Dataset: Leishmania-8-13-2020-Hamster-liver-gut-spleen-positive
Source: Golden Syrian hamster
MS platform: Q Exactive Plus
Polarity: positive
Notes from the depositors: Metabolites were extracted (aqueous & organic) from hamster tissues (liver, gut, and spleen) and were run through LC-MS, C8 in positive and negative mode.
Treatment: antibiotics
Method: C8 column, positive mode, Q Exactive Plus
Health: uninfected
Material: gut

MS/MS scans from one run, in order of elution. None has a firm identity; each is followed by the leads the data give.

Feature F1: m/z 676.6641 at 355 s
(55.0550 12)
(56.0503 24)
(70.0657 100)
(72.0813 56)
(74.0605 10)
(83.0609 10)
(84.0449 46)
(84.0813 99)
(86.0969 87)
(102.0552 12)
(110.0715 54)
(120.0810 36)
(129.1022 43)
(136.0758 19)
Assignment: Low-mass fragments fit 110.0715 C5H8N3+, 86.0969 C5H12N+, 84.0813 C5H10N+, 72.0813 C4H10N+, 70.0657 C4H8N+. No confident formula. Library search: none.

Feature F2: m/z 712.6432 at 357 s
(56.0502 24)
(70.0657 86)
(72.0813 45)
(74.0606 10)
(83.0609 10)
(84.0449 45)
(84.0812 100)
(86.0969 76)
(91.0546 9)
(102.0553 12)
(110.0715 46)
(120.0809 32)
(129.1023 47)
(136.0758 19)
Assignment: Low-mass fragments fit 110.0715 C5H8N3+, 86.0969 C5H12N+, 84.0812 C5H10N+, 84.0449 C4H6NO+, 70.0657 C4H8N+. No confident formula. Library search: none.

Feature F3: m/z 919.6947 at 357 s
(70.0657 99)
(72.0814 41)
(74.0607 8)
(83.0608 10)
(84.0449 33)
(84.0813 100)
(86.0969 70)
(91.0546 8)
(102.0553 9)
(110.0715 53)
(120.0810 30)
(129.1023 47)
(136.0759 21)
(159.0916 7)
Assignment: Low-mass fragments fit 110.0715 C5H8N3+, 86.0969 C5H12N+, 84.0813 C5H10N+, 72.0814 C4H10N+, 70.0657 C4H8N+. No confident formula. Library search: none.

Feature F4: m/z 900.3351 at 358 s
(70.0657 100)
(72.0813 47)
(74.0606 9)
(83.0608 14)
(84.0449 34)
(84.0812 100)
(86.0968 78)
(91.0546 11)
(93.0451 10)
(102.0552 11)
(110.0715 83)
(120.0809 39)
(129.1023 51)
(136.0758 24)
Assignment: Low-mass fragments fit 110.0715 C5H8N3+, 86.0968 C5H12N+, 84.0812 C5H10N+, 72.0813 C4H10N+, 70.0657 C4H8N+. No confident formula. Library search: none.

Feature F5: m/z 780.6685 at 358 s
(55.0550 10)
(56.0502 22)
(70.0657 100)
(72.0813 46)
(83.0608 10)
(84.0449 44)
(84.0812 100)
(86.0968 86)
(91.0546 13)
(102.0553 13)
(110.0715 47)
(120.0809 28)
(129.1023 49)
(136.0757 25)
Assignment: Low-mass fragments fit 110.0715 C5H8N3+, 86.0968 C5H12N+, 84.0812 C5H10N+, 72.0813 C4H10N+, 70.0657 C4H8N+. No confident formula. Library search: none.

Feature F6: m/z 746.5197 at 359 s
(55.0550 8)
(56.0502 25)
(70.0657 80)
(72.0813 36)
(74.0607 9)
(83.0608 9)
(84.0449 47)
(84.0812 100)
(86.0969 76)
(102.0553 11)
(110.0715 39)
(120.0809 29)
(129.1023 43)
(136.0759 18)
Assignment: Low-mass fragments fit 110.0715 C5H8N3+, 86.0969 C5H12N+, 84.0812 C5H10N+, 84.0449 C4H6NO+, 70.0657 C4H8N+. No confident formula. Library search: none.

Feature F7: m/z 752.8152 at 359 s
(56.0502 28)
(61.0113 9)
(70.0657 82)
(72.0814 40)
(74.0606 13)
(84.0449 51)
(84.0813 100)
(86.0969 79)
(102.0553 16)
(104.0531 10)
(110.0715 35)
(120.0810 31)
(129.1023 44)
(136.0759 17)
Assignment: Low-mass fragments fit 86.0969 C5H12N+, 84.0813 C5H10N+, 84.0449 C4H6NO+, 72.0814 C4H10N+, 70.0657 C4H8N+. No confident formula. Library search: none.

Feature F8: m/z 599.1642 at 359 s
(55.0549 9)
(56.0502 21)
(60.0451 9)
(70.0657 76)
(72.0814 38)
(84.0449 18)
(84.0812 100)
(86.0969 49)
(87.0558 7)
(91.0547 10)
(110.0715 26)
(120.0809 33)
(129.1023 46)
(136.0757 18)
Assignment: Low-mass fragments fit 120.0809 C8H10N+, 86.0969 C5H12N+, 84.0812 C5H10N+, 72.0814 C4H10N+, 70.0657 C4H8N+. Formula candidates: C32H27N2O10+, score 0.13. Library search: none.

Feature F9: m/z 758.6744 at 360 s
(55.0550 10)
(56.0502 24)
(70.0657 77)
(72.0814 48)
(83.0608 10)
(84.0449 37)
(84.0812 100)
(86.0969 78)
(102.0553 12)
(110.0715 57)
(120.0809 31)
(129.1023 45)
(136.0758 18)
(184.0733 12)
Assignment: Low-mass fragments fit 110.0715 C5H8N3+, 86.0969 C5H12N+, 84.0812 C5H10N+, 72.0814 C4H10N+, 70.0657 C4H8N+. Formula candidates: C47H88N3O4+, score 0.25. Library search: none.

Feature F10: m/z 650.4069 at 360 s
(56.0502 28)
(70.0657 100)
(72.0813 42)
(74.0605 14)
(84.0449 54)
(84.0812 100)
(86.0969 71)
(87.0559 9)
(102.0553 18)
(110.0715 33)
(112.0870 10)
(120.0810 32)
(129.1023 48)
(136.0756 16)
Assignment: Low-mass fragments fit 86.0969 C5H12N+, 84.0812 C5H10N+, 84.0449 C4H6NO+, 72.0813 C4H10N+, 70.0657 C4H8N+. No confident formula. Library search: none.

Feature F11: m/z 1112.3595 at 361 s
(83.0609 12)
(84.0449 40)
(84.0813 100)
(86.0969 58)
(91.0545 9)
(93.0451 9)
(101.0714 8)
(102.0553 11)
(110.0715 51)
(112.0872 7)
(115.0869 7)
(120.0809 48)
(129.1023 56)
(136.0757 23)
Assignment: Low-mass fragments fit 120.0809 C8H10N+, 110.0715 C5H8N3+, 86.0969 C5H12N+, 84.0813 C5H10N+, 84.0449 C4H6NO+. No confident formula. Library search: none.

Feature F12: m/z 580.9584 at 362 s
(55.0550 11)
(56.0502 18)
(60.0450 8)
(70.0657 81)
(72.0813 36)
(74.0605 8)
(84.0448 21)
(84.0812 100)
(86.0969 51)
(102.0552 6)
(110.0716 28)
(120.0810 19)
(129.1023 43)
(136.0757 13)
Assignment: Low-mass fragments fit 110.0716 C5H8N3+, 86.0969 C5H12N+, 84.0812 C5H10N+, 72.0813 C4H10N+, 70.0657 C4H8N+. No confident formula. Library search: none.

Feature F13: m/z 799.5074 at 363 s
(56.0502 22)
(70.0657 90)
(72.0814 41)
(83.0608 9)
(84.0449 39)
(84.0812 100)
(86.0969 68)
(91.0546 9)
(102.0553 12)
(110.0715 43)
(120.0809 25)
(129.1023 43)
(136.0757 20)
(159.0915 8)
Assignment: Low-mass fragments fit 110.0715 C5H8N3+, 86.0969 C5H12N+, 84.0812 C5H10N+, 72.0814 C4H10N+, 70.0657 C4H8N+. No confident formula. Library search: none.

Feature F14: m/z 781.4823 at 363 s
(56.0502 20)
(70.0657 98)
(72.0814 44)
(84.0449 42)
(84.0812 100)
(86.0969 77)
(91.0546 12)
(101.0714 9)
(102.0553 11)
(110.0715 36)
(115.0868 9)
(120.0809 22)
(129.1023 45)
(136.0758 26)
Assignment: Low-mass fragments fit 86.0969 C5H12N+, 84.0812 C5H10N+, 84.0449 C4H6NO+, 72.0814 C4H10N+, 70.0657 C4H8N+. No confident formula. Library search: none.

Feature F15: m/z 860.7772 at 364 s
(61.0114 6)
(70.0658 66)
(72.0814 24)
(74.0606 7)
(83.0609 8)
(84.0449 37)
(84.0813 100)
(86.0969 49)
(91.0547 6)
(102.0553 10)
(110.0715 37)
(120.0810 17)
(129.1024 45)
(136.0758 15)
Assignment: Low-mass fragments fit 110.0715 C5H8N3+, 86.0969 C5H12N+, 84.0813 C5H10N+, 84.0449 C4H6NO+, 70.0658 C4H8N+. No confident formula. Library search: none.

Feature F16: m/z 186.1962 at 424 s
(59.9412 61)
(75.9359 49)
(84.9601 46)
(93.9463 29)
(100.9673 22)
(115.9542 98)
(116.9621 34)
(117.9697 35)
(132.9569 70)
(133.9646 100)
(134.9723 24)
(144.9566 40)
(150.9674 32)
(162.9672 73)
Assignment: Ion formula probably C10H24N3+. This ion alone may not settle the call. Some main peaks are unassigned, so the spectrum may be mixed.
